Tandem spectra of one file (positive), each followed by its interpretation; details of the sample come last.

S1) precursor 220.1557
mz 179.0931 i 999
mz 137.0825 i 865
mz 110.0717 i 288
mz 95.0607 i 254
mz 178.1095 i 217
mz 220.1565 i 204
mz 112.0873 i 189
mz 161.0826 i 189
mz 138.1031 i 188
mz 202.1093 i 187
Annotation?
Ion formula probably C11H18N5+. tR 7.7 min.
Assigned peaks: 220.1565 C11H18N5+ precursor | 178.1095 C8H12N5+ loss of C3H6 | 161.0826 C8H9N4+ loss of C3H9N | 138.1031 C7H12N3+ loss of C4H6N2 | 137.0825 C6H9N4+ loss of C5H9N | 112.0873 C5H10N3+ loss of C6H8N2 | 110.0717 C5H8N3+ loss of C6H10N2 | 95.0607 C5H7N2+ loss of C6H11N3

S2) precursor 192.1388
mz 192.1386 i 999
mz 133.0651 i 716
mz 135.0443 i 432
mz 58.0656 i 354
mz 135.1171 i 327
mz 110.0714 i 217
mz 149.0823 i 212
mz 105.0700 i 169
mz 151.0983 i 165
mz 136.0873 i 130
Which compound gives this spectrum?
Ion formula probably C12H18NO+. tR 8.2 min.

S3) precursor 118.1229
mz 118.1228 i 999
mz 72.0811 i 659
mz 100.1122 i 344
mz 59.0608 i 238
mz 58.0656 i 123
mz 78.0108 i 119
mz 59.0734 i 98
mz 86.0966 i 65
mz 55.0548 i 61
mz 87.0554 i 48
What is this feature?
[M+H]+ of C6H15NO; best candidate, uncertain: N,N-Diethylethanolamine, CCN(CC)CCO. Class: Organonitrogen compounds. tR 8.2 min.
Assigned peaks: 118.1228 C6H16NO+ precursor | 100.1122 C6H14N+ loss of H2O | 86.0966 C5H12N+ loss of CH4O | 72.0811 C4H10N+ loss of C2H6O | 58.0656 C3H8N+ loss of C3H8O | 55.0548 C4H7+ loss of C2H9NO
Possible structures for C6H15NO [M+H]+ (probability): 0.59 N,N-Diethylethanolamine, CCN(CC)CCO | 0.41 something else

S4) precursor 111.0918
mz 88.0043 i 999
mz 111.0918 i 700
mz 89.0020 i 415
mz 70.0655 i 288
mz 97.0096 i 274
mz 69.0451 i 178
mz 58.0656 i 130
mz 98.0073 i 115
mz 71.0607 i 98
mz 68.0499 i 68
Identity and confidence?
Ion formula C6H11N2+; adduct and structure open. tR 8.2 min.

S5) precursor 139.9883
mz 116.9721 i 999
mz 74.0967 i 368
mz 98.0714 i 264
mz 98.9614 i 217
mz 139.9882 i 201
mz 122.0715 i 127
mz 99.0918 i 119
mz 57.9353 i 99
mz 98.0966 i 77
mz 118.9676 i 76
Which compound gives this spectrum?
Reads as nickel adduct ion (NiC4H6N2+). tR 8.3 min.

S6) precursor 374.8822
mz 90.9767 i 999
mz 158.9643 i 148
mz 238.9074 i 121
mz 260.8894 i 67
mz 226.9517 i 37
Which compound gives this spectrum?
Reads as inorganic or metal-containing ion. tR 8.3 min.

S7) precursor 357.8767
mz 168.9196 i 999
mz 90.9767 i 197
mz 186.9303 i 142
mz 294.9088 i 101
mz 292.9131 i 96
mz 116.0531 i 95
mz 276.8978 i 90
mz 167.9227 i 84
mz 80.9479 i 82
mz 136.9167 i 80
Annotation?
Reads as inorganic or metal-containing ion. tR 8.3 min.

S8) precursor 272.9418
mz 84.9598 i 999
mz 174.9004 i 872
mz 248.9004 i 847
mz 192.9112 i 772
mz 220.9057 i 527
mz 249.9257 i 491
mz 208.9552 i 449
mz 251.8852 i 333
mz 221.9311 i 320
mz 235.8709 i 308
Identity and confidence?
Reads as inorganic or metal-containing ion. tR 8.6 min.

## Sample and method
Organism or sample type: Homo sapiens
Mass spectrometer: Q Exactive
Study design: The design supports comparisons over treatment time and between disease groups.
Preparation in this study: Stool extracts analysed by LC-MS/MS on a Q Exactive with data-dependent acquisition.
Sample metadata: material: feces; time: week 1; clinical group: Crohn's disease
Data set: Untargeted Metabolomics Samples UCSD
